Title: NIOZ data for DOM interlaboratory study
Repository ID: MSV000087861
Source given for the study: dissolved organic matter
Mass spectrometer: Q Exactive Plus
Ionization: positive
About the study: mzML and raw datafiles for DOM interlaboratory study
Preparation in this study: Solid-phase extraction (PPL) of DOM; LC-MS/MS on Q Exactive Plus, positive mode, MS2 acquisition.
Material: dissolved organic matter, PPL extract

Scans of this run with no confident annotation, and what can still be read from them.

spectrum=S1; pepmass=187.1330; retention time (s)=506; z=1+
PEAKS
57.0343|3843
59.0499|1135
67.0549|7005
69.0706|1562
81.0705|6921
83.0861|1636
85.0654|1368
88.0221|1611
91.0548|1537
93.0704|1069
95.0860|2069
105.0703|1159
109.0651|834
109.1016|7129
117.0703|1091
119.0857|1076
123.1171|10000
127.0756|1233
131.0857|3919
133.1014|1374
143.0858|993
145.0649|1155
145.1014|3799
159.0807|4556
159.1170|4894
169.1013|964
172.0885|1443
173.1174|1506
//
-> Likely formula C10H18O3 ([M+H]+, ion C10H19O3+).
Assigned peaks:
  57.0343: C3H5O+ (C7H14O2 lost)
  59.0499: C3H7O+ (C7H12O2 lost)
  67.0549: C5H7+ (C5H12O3 lost)
  69.0706: C5H9+ (C5H10O3 lost)
  81.0705: C6H9+ (C4H10O3 lost)
  83.0861: C6H11+ (C4H8O3 lost)
  85.0654: C5H9O+ (C5H10O2 lost)
  91.0548: C7H7+ (C3H12O3 lost)
  93.0704: C7H9+ (C3H10O3 lost)
  95.0860: C7H11+ (C3H8O3 lost)
  105.0703: C8H9+ (C2H10O3 lost)
  109.0651: C7H9O+ (C3H10O2 lost)
  109.1016: C8H13+ (C2H6O3 lost)
  117.0703: C9H9+ (CH10O3 lost)
  119.0857: C9H11+ (CH8O3 lost)
  123.1171: C9H15+ (CH2O2 + H2O lost)
  127.0756: C7H11O2+ (C3H8O lost)
  133.1014: C10H13+ (3 H2O lost)
  173.1174: C9H17O3+ (CH2 lost)

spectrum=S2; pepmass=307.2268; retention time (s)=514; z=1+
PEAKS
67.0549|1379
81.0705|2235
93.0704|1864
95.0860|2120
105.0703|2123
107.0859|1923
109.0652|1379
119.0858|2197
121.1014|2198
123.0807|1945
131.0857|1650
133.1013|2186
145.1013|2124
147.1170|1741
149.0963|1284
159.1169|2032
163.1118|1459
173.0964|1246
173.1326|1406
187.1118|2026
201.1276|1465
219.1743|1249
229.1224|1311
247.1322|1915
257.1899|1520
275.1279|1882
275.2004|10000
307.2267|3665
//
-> Ion formula C19H31O3+; adduct and structure open.
Assigned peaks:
  67.0549: C5H7+
  81.0705: C6H9+
  93.0704: C7H9+
  95.0860: C7H11+
  105.0703: C8H9+
  107.0859: C8H11+
  109.0652: C7H9O+ (C12H22O2 lost)
  119.0858: C9H11+ (C10H20O3 lost)
  121.1014: C9H13+ (C10H18O3 lost)
  123.0807: C8H11O+ (C11H20O2 lost)
  131.0857: C10H11+ (C9H20O3 lost)
  133.1013: C10H13+ (C9H18O3 lost)
  145.1013: C11H13+ (C8H18O3 lost)
  147.1170: C11H15+ (C8H16O3 lost)
  149.0963: C10H13O+ (C9H18O2 lost)
  159.1169: C12H15+ (C7H16O3 lost)
  163.1118: C11H15O+ (C8H16O2 lost)
  173.1326: C13H17+ (C6H14O3 lost)
  219.1743: C15H23O+ (C4H8O2 lost)
  257.1899: C18H25O+ (CH6O2 lost)
  307.2267: C19H31O3+ (precursor)

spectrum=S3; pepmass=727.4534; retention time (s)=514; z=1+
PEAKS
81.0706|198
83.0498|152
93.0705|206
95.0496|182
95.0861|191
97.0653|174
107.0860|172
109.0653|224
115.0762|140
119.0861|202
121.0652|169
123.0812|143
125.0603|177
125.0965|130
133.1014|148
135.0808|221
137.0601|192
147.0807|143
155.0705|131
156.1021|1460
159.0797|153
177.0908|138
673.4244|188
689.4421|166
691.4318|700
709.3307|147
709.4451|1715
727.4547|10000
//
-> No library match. Ranked ion formulas (unconfirmed): C41H63N2O9+ (88% of fragment height). The first would be C41H62N2O9 as [M+H]+. If C41H63N2O9+: peaks explained: 709.4451 C41H61N2O8+, 691.4318 C41H59N2O7+, 673.4244 C41H57N2O6+, 177.0908 C11H13O2+, 156.1021 C8H14NO2+, 155.0705 C8H11O3+, 147.0807 C10H11O+, 137.0601 C8H9O2+, 135.0808 C9H11O+, 133.1014 C10H13+, 125.0965 C8H13O+, 125.0603 C7H9O2+, 123.0812 C8H11O+, 121.0652 C8H9O+, 119.0861 C9H11+, 115.0762 C6H11O2+, 109.0653 C7H9O+, 107.0860 C8H11+, 97.0653 C6H9O+, 95.0861 C7H11+, 95.0496 C6H7O+, 93.0705 C7H9+, 83.0498 C5H7O+, 81.0706 C6H9+. Mass differences fit H2O to 709.4451, 3 H2O to 673.4244.

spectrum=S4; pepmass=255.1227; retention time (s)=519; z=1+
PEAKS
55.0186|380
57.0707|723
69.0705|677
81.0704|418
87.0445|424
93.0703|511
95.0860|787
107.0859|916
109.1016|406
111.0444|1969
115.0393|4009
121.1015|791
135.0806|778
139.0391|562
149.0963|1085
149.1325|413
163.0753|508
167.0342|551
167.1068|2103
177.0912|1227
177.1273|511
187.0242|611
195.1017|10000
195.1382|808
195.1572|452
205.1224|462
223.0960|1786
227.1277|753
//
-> Likely formula C13H18O5 ([M+H]+, ion C13H19O5+).
Assigned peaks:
  57.0707: C4H9+ (C9H10O5 lost)
  69.0705: C5H9+ (C8H10O5 lost)
  81.0704: C6H9+ (C7H10O5 lost)
  87.0445: C4H7O2+ (C9H12O3 lost)
  93.0703: C7H9+ (C6H10O5 lost)
  95.0860: C7H11+ (C6H8O5 lost)
  107.0859: C8H11+ (C5H8O5 lost)
  109.1016: C8H13+ (C5H6O5 lost)
  111.0444: C6H7O2+ (C7H12O3 lost)
  115.0393: C5H7O3+ (C8H12O2 lost)
  121.1015: C9H13+ (C4H6O5 lost)
  135.0806: C9H11O+ (C4H8O4 lost)
  139.0391: C7H7O3+ (C6H12O2 lost)
  149.0963: C10H13O+ (C3H6O4 lost)
  149.1325: C11H17+ (C2H2O5 lost)
  163.0753: C10H11O2+ (C3H8O3 lost)
  167.0342: C8H7O4+ (C5H12O lost)
  167.1068: C10H15O2+ (C3H4O3 lost)
  177.0912: C11H13O2+ (C2H6O3 lost)
  177.1273: C12H17O+ (CH2O4 lost)
  195.1017: C11H15O3+ (C2H4O2 lost)
  227.1277: C12H19O4+ (CO lost)

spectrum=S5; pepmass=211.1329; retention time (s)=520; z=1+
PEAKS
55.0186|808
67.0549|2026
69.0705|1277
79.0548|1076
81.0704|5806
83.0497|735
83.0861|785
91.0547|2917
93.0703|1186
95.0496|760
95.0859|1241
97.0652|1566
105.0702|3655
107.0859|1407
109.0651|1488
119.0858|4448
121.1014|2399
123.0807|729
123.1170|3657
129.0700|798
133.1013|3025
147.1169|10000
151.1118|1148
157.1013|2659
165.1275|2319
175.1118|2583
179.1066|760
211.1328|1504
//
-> A weak lead: FA 12:2;O2, C12H20O4, [M+H-H2O]+.
Assigned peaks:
  55.0186: C3H3O+ (C9H16O2 lost)
  67.0549: C5H7+ (C7H12O3 lost)
  69.0705: C5H9+ (C7H10O3 lost)
  79.0548: C6H7+ (C6H12O3 lost)
  81.0704: C6H9+ (C6H10O3 lost)
  83.0497: C5H7O+ (C7H12O2 lost)
  83.0861: C6H11+ (C6H8O3 lost)
  91.0547: C7H7+ (C5H12O3 lost)
  93.0703: C7H9+ (C5H10O3 lost)
  95.0496: C6H7O+ (C6H12O2 lost)
  95.0859: C7H11+ (C5H8O3 lost)
  97.0652: C6H9O+ (C6H10O2 lost)
  105.0702: C8H9+ (C4H10O3 lost)
  107.0859: C8H11+ (C4H8O3 lost)
  109.0651: C7H9O+ (C5H10O2 lost)
  119.0858: C9H11+ (C3H8O3 lost)
  121.1014: C9H13+ (C3H6O3 lost)
  123.0807: C8H11O+ (C4H8O2 lost)
  123.1170: C9H15+ (C3H4O3 lost)
  129.0700: C10H9+ (C2H10O3 lost)
  133.1013: C10H13+ (C2H6O3 lost)
  147.1169: C11H15+ (CH2O2 + H2O lost)
  151.1118: C10H15O+ (C2H4O2 lost)
  157.1013: C12H13+ (3 H2O lost)
  165.1275: C11H17O+ (CH2O2 lost)
  175.1118: C12H15O+ (2 H2O lost)
  179.1066: C11H15O2+ (CH4O lost)
  211.1328: C12H19O3+ (precursor)

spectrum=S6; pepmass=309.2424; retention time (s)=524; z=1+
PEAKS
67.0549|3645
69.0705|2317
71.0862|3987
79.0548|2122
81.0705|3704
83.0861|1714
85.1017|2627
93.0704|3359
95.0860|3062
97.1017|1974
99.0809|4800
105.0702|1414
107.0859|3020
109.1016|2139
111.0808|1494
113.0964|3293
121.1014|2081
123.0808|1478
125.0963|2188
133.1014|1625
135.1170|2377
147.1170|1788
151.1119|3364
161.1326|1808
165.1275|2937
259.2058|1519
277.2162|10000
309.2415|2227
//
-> A weak lead: FA 18:3;O methyl ester, C19H32O3, [M+H]+.
Assigned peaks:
  67.0549: C5H7+
  69.0705: C5H9+
  71.0862: C5H11+
  79.0548: C6H7+
  81.0705: C6H9+
  83.0861: C6H11+
  85.1017: C6H13+
  93.0704: C7H9+
  95.0860: C7H11+
  97.1017: C7H13+
  99.0809: C6H11O+
  105.0702: C8H9+
  107.0859: C8H11+
  109.1016: C8H13+
  111.0808: C7H11O+ (C12H22O2 lost)
  113.0964: C7H13O+ (C12H20O2 lost)
  121.1014: C9H13+ (C10H20O3 lost)
  123.0808: C8H11O+ (C11H22O2 lost)
  125.0963: C8H13O+ (C11H20O2 lost)
  133.1014: C10H13+ (C9H20O3 lost)
  135.1170: C10H15+ (C9H18O3 lost)
  147.1170: C11H15+ (C8H18O3 lost)
  151.1119: C10H15O+ (C9H18O2 lost)
  161.1326: C12H17+ (C7H16O3 lost)
  165.1275: C11H17O+ (C8H16O2 lost)
  259.2058: C18H27O+ (CH6O2 lost)
  277.2162: C18H29O2+ (CH4O lost)
  309.2415: C19H33O3+ (precursor)

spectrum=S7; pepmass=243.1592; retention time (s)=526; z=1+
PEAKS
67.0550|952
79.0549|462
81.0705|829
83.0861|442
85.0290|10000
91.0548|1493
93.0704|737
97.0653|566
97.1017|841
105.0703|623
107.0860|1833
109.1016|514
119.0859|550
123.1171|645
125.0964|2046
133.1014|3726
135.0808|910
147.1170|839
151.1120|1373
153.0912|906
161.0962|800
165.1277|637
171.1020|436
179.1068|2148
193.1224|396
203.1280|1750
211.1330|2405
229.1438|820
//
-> Likely formula C13H22O4 ([M+H]+, ion C13H23O4+).
Assigned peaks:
  67.0550: C5H7+ (C8H16O4 lost)
  79.0549: C6H7+ (C7H16O4 lost)
  81.0705: C6H9+ (C7H14O4 lost)
  83.0861: C6H11+ (C7H12O4 lost)
  85.0290: C4H5O2+ (C9H18O2 lost)
  91.0548: C7H7+ (C6H16O4 lost)
  93.0704: C7H9+ (C6H14O4 lost)
  97.0653: C6H9O+ (C7H14O3 lost)
  97.1017: C7H13+ (C6H10O4 lost)
  105.0703: C8H9+ (C5H14O4 lost)
  107.0860: C8H11+ (C5H12O4 lost)
  109.1016: C8H13+ (C5H10O4 lost)
  119.0859: C9H11+ (C4H12O4 lost)
  123.1171: C9H15+ (C4H8O4 lost)
  125.0964: C8H13O+ (C5H10O3 lost)
  133.1014: C10H13+ (C3H10O4 lost)
  147.1170: C11H15+ (C2H8O4 lost)
  151.1120: C10H15O+ (C3H8O3 lost)
  153.0912: C9H13O2+ (C4H10O2 lost)
  161.0962: C11H13O+ (C2H10O3 lost)
  165.1277: C11H17O+ (C2H6O3 lost)
  171.1020: C9H15O3+ (C4H8O lost)
  179.1068: C11H15O2+ (C2H8O2 lost)
  203.1280: C10H19O4+ (C3H4 lost)
  211.1330: C12H19O3+ (CH4O lost)
  229.1438: C12H21O4+ (CH2 lost)

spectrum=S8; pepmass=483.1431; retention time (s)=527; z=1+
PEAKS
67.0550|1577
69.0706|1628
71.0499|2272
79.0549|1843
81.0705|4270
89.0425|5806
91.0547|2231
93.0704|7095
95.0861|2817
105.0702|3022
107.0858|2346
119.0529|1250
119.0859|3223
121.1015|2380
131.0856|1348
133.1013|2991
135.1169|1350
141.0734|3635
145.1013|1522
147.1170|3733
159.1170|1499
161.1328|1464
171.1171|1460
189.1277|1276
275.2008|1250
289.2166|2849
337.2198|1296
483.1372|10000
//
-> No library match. No confident formula. Small ions: 171.1171 C13H15+, 161.1328 C12H17+, 159.1170 C12H15+, 147.1170 C11H15+, 145.1013 C11H13+, 135.1169 C10H15+, 133.1013 C10H13+, 131.0856 C10H11+, 121.1015 C9H13+, 119.0859 C9H11+, 107.0858 C8H11+, 105.0702 C8H9+, 95.0861 C7H11+, 93.0704 C7H9+, 91.0547 C7H7+, 81.0705 C6H9+, 79.0549 C6H7+, 71.0499 C4H7O+. Often a marker: 91.0547 (benzyl or tropylium); isomers are possible.

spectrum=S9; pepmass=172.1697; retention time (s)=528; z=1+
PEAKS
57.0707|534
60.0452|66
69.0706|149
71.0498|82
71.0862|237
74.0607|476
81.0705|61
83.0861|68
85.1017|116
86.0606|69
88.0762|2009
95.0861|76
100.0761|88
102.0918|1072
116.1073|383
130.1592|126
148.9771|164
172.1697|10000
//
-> Likely Decanamide, CCCCCCCCCC(N)=O (C10H21NO, [M+H]+). Likely class: Fatty Acyls.
Structure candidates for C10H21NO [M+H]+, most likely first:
  Decanamide, CCCCCCCCCC(N)=O, p=74%
  other, p=26%
Assigned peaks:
  57.0707: C4H9+ (*CCCC)
  69.0706: C5H9+ (C5H13NO lost)
  71.0498: C4H7O+ (C6H15N lost)
  71.0862: C5H11+ (*CCCCC)
  74.0607: C3H8NO+ (C7H14 lost)
  85.1017: C6H13+ (*CCCCCC)
  88.0762: C4H10NO+ (*CCCC(N)=O)
  100.0761: C5H10NO+ (*CCCCC(N)=O)
  102.0918: C5H12NO+ (*CCCCC(N)=O)
  116.1073: C6H14NO+ (*CCCCCC(N)=O)
  130.1592: C8H20N+ (C2H2O lost)
  172.1697: C10H22NO+ (precursor)

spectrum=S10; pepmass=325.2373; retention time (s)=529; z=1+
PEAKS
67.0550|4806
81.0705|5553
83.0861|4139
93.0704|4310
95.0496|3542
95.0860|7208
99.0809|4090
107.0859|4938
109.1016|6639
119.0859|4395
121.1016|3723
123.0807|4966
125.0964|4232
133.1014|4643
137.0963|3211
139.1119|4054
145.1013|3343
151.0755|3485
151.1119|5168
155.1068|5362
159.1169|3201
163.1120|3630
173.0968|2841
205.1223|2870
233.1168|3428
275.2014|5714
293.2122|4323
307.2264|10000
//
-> Likely formula C19H32O4 ([M+H]+, ion C19H33O4+).
Assigned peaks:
  67.0550: C5H7+
  81.0705: C6H9+
  83.0861: C6H11+
  93.0704: C7H9+
  95.0496: C6H7O+
  95.0860: C7H11+
  99.0809: C6H11O+
  107.0859: C8H11+
  109.1016: C8H13+
  119.0859: C9H11+
  121.1016: C9H13+
  123.0807: C8H11O+
  125.0964: C8H13O+
  133.1014: C10H13+ (C9H20O4 lost)
  137.0963: C9H13O+ (C10H20O3 lost)
  139.1119: C9H15O+ (C10H18O3 lost)
  145.1013: C11H13+ (C8H20O4 lost)
  151.0755: C9H11O2+ (C10H22O2 lost)
  151.1119: C10H15O+ (C9H18O3 lost)
  155.1068: C9H15O2+ (C10H18O2 lost)
  159.1169: C12H15+ (C7H18O4 lost)
  163.1120: C11H15O+ (C8H18O3 lost)
  173.0968: C12H13O+ (C7H20O3 lost)
  275.2014: C18H27O2+ (CH6O2 lost)
  293.2122: C18H29O3+ (CH4O lost)

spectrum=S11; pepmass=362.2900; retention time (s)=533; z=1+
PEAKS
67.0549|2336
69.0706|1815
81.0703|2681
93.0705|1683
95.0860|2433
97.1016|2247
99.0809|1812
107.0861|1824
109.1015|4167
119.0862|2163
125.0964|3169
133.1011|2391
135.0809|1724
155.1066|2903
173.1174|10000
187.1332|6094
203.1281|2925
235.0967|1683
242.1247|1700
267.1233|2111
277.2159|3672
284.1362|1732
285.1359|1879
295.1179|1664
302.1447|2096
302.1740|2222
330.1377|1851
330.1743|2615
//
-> Likely formula C19H36O5 ([M+NH4]+, ion C19H40NO5+).
Assigned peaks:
  67.0549: C5H7+
  69.0706: C5H9+
  81.0703: C6H9+
  93.0705: C7H9+
  95.0860: C7H11+
  97.1016: C7H13+
  99.0809: C6H11O+
  107.0861: C8H11+
  109.1015: C8H13+
  119.0862: C9H11+
  125.0964: C8H13O+
  133.1011: C10H13+
  135.0809: C9H11O+
  155.1066: C9H15O2+
  173.1174: C9H17O3+ (C10H23NO2 lost)
  187.1332: C10H19O3+ (C9H21NO2 lost)
  203.1281: C10H19O4+ (C9H21NO lost)

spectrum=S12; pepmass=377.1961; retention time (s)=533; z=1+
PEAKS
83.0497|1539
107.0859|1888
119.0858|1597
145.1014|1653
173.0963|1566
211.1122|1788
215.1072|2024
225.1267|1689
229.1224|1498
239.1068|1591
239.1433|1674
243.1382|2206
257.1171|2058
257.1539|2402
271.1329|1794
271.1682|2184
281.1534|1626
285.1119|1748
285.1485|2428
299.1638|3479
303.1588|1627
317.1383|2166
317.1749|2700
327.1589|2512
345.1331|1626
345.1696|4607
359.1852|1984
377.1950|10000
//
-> Likely formula C21H28O6 ([M+H]+, ion C21H29O6+).
Assigned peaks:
  83.0497: C5H7O+
  107.0859: C8H11+
  119.0858: C9H11+
  145.1014: C11H13+
  173.0963: C12H13O+
  211.1122: C15H15O+ (C6H14O5 lost)
  215.1072: C14H15O2+ (C7H14O4 lost)
  229.1224: C15H17O2+ (C6H12O4 lost)
  239.1433: C17H19O+ (C4H10O5 lost)
  243.1382: C16H19O2+ (C5H10O4 lost)
  257.1171: C16H17O3+ (C5H12O3 lost)
  257.1539: C17H21O2+ (C4H8O4 lost)
  271.1329: C17H19O3+ (C4H10O3 lost)
  285.1485: C18H21O3+ (C3H8O3 lost)
  317.1383: C18H21O5+ (C3H8O lost)
  317.1749: C19H25O4+ (C2H4O2 lost)
  377.1950: C21H29O6+ (precursor)

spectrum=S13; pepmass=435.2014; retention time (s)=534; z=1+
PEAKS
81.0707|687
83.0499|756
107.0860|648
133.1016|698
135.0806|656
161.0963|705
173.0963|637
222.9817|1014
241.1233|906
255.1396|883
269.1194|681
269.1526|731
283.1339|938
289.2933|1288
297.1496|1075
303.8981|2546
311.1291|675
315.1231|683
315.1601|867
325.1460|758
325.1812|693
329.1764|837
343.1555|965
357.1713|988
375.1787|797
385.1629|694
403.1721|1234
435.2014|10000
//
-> Tentative composition C23H31O8+.
Assigned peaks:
  81.0707: C6H9+
  83.0499: C5H7O+
  107.0860: C8H11+
  133.1016: C10H13+
  135.0806: C9H11O+
  161.0963: C11H13O+
  173.0963: C12H13O+
  241.1233: C16H17O2+ (C7H14O6 lost)
  255.1396: C17H19O2+ (C6H12O6 lost)
  283.1339: C18H19O3+ (C5H12O5 lost)
  297.1496: C19H21O3+ (C4H10O5 lost)
  315.1231: C18H19O5+ (C5H12O3 lost)
  315.1601: C19H23O4+ (C4H8O4 lost)
  325.1812: C21H25O3+ (C2H6O5 lost)
  329.1764: C20H25O4+ (C3H6O4 lost)
  343.1555: C20H23O5+ (C3H8O3 lost)
  357.1713: C21H25O5+ (C2H6O3 lost)
  435.2014: C23H31O8+ (precursor)

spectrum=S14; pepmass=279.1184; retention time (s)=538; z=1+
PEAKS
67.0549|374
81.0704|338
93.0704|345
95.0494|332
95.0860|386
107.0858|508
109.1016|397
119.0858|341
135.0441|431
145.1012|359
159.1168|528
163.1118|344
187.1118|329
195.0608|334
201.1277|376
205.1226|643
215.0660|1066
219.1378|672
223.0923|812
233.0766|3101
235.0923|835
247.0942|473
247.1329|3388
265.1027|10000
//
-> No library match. No confident formula. Mass differences fit C2H6O to 233.0766. Small ions: 107.0858 C8H11+.

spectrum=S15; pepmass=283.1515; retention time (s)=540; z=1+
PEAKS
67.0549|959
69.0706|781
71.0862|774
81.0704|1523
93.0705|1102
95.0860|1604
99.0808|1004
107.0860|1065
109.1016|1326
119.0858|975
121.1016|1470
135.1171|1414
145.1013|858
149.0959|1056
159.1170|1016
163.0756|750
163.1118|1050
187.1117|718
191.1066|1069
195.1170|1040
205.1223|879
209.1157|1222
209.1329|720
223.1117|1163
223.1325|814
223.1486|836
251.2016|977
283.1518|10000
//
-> Tentative composition C13H24NaO5+. Another ion of the same compound would help confirm this.
Assigned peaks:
  67.0549: C5H7+
  69.0706: C5H9+
  71.0862: C5H11+
  81.0704: C6H9+
  93.0705: C7H9+ (C6H15NaO5 lost)
  95.0860: C7H11+ (C6H13NaO5 lost)
  99.0808: C6H11O+ (C7H13NaO4 lost)
  107.0860: C8H11+ (C5H13NaO5 lost)
  109.1016: C8H13+ (C5H11NaO5 lost)
  119.0858: C9H11+ (C4H13NaO5 lost)
  121.1016: C9H13+ (C4H11NaO5 lost)
  135.1171: C10H15+ (C3H9NaO5 lost)
  145.1013: C11H13+ (C2H11NaO5 lost)
  149.0959: C10H13O+ (C3H11NaO4 lost)
  159.1170: C12H15+ (CH9NaO5 lost)
  163.0756: C10H11O2+ (C3H13NaO3 lost)
  163.1118: C11H15O+ (C2H9NaO4 lost)
  187.1117: C13H15O+ (H9NaO4 lost)
  191.1066: C12H15O2+ (CH9NaO3 lost)
  205.1223: C13H17O2+ (H7NaO3 lost)
  209.1157: C10H18NaO3+ (C3H6O2 lost)
  283.1518: C13H24NaO5+ (precursor)

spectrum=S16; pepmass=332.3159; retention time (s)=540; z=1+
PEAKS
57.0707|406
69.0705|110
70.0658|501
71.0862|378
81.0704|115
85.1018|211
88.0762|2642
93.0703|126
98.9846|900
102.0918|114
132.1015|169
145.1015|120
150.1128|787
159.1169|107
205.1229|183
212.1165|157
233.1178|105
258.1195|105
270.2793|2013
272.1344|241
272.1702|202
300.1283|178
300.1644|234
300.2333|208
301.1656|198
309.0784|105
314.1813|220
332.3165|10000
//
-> Likely formula C19H41NO3 ([M+H]+, ion C19H42NO3+).
Structure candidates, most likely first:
  CCCCCCCCCCCCCN(CCO)CCOCCO as [M+H]+ (in silico), p=16%
  tris(2-hydroxyethyl)-tridecylazanium, CCCCCCCCCCCCC[N+](CCO)(CCO)CCO as [M]+, p=5%
  other, p=79%
Assigned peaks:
  57.0707: C4H9+
  69.0705: C5H9+
  70.0658: C4H8N+
  71.0862: C5H11+
  81.0704: C6H9+
  85.1018: C6H13+
  88.0762: C4H10NO+
  93.0703: C7H9+
  102.0918: C5H12NO+
  132.1015: C6H14NO2+
  150.1128: C6H16NO3+ (C13H26 lost)
  270.2793: C17H36NO+ (C2H6O2 lost)
  332.3165: C19H42NO3+ (precursor)

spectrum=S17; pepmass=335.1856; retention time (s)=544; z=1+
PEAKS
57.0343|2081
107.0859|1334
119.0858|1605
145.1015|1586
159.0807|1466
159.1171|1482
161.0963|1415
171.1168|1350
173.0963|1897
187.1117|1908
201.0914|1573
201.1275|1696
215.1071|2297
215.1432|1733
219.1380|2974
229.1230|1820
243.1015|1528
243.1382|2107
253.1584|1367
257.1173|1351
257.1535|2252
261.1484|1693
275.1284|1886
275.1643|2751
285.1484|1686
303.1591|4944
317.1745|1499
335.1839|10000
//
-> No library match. No confident formula. Mass differences fit CH4O to 303.1591, C2H4O2 to 275.1643. Small ions: 173.0963 C12H13O+, 161.0963 C11H13O+, 159.1171 C12H15+, 145.1015 C11H13+, 119.0858 C9H11+, 107.0859 C8H11+.

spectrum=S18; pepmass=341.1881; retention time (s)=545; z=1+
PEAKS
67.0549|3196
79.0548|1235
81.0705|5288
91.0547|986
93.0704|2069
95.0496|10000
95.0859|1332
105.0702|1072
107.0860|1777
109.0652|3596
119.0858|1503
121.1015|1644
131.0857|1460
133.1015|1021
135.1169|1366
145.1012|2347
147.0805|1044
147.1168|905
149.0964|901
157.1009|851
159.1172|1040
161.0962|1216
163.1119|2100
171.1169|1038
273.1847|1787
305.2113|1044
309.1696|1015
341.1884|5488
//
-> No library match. Ranked ion formulas (unconfirmed): C18H30O4P+ (92% of fragment height); C19H30ClO3+ (95% of fragment height). If C18H30O4P+: assigned ions: 171.1169 C13H15+, 163.1119 C11H15O+, 161.0962 C11H13O+, 159.1172 C12H15+, 157.1009 C12H13+, 149.0964 C10H13O+, 147.1168 C11H15+, 147.0805 C10H11O+, 145.1012 C11H13+, 135.1169 C10H15+, 133.1015 C10H13+, 131.0857 C10H11+, 121.1015 C9H13+, 119.0858 C9H11+, 109.0652 C7H9O+, 107.0860 C8H11+, 105.0702 C8H9+, 95.0859 C7H11+, 95.0496 C6H7O+, 93.0704 C7H9+, 91.0547 C7H7+, 81.0705 C6H9+, 79.0548 C6H7+, 67.0549 C5H7+.

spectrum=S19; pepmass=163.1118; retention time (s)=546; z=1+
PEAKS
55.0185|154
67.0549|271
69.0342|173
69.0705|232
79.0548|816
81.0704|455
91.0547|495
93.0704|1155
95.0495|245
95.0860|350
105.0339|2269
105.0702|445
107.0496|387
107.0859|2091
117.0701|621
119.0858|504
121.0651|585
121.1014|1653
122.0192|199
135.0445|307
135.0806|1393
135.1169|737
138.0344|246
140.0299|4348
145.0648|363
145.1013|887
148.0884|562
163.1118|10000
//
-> Ion formula C11H15O+; adduct and structure open.
Assigned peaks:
  67.0549: C5H7+ (C6H8O lost)
  69.0705: C5H9+ (C6H6O lost)
  79.0548: C6H7+ (C5H8O lost)
  81.0704: C6H9+ (C5H6O lost)
  91.0547: C7H7+ (C4H8O lost)
  93.0704: C7H9+ (C4H6O lost)
  95.0495: C6H7O+ (C5H8 lost)
  95.0860: C7H11+ (C4H4O lost)
  105.0339: C7H5O+ (C4H10 lost)
  105.0702: C8H9+ (C3H6O lost)
  107.0496: C7H7O+ (C4H8 lost)
  107.0859: C8H11+ (C3H4O lost)
  117.0701: C9H9+ (C2H6O lost)
  119.0858: C9H11+ (C2H4O lost)
  121.0651: C8H9O+ (C3H6 lost)
  121.1014: C9H13+ (C2H2O lost)
  135.0806: C9H11O+ (C2H4 lost)
  135.1169: C10H15+ (CO lost)
  145.1013: C11H13+ (H2O lost)
  148.0884: C10H12O+•
  163.1118: C11H15O+ (precursor)
